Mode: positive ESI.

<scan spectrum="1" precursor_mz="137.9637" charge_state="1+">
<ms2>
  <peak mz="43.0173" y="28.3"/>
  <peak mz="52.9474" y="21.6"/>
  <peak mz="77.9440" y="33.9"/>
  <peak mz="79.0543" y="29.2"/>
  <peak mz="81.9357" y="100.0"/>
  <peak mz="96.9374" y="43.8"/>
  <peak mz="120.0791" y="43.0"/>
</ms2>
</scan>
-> Reads as inorganic or metal-containing ion. (p = 0.65). It comes off at 1019 s.

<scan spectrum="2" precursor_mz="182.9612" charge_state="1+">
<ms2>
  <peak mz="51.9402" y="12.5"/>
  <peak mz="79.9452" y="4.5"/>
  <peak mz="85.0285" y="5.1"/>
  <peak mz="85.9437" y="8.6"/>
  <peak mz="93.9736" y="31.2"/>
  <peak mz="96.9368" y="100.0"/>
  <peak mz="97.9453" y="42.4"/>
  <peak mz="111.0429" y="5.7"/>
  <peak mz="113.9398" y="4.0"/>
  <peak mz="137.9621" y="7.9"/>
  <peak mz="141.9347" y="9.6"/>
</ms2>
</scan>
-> Reads as inorganic or metal-containing ion. (p = 0.80). It comes off at 1030 s.

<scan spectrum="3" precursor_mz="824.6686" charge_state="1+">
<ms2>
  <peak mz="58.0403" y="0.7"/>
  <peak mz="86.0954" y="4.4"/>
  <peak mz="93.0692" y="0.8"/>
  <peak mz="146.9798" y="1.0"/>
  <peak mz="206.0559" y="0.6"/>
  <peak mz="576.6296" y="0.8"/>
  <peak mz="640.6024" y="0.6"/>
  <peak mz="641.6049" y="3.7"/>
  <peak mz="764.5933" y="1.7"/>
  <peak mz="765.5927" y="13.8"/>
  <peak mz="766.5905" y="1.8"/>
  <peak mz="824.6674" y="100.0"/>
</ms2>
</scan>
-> Tentative composition C46H93N2NaO6P+. The selected precursor is its M+1 isotope peak. It comes off at 1020 s.

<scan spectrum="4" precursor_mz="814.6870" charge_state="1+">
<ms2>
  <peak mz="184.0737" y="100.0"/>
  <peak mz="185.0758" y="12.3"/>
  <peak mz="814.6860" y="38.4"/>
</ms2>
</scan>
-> Likely the lipid SM 42:2;O2 (C47H93N2O6P, [M+H]+). The selected precursor is its M+1 isotope peak. (p = 0.88). It comes off at 1004 s.

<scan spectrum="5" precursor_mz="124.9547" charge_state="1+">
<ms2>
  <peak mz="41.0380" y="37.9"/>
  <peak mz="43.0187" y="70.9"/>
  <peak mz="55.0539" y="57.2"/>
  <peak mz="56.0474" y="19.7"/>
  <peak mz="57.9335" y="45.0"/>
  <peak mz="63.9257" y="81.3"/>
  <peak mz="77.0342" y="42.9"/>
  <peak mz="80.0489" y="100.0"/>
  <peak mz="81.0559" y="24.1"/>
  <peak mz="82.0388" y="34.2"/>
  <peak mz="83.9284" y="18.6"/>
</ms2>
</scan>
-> Unassigned. It comes off at 1042 s.

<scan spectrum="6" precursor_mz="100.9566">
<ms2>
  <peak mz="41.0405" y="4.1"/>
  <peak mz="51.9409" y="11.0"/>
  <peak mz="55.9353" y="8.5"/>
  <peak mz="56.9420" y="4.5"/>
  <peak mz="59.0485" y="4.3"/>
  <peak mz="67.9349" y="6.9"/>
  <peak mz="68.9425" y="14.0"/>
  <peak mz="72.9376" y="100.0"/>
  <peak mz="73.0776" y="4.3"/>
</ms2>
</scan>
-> Reads as inorganic or metal-containing ion. (p = 0.80). It comes off at 1028 s.

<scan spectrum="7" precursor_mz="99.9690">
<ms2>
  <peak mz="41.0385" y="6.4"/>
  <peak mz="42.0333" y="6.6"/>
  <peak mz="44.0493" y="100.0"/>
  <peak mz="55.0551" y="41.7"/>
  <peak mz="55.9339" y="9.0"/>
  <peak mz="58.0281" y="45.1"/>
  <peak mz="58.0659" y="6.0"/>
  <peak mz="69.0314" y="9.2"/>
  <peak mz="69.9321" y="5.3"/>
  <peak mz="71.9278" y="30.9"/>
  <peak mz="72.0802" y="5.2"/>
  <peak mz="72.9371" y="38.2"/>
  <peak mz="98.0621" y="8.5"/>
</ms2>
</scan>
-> Unassigned. It comes off at 1043 s.

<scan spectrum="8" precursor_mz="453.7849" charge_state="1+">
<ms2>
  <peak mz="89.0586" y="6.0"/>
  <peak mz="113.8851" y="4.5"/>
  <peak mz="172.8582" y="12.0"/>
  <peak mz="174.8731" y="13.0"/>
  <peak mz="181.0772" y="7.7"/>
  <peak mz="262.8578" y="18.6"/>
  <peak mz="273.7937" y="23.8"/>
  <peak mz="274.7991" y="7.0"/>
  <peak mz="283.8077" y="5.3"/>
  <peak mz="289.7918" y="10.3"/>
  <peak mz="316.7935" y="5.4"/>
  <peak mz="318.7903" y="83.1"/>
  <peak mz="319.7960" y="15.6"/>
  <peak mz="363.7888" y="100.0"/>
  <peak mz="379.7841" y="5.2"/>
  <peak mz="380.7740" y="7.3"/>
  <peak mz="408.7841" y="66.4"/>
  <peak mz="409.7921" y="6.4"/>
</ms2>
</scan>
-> Reads as inorganic or metal-containing ion. (p = 0.80). It comes off at 1038 s.

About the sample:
Species: Homo sapiens
Instrument: 6545 Q-TOF LC/MS
Run details: method: reversed-phase LC; dose: 5 uL injection
Study: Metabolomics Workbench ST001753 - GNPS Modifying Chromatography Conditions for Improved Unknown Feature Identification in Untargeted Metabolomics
